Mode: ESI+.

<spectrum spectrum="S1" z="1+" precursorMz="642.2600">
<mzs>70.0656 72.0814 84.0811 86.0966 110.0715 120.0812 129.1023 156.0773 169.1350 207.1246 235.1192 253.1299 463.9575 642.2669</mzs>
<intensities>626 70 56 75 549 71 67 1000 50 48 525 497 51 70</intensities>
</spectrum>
Ion formula probably C25H41N5NaO13+. This ion alone may not settle the call. (p = 0.64). Observed at 60 s.

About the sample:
Sample origin: Mus musculus
Instrument: Q Exactive
Material: duodenum
Method: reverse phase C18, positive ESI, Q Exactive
Extract: methanol-water (1:1)
Title: ABX 3D Mouse Plates 1-16
Tags: 3DMouse
MassIVE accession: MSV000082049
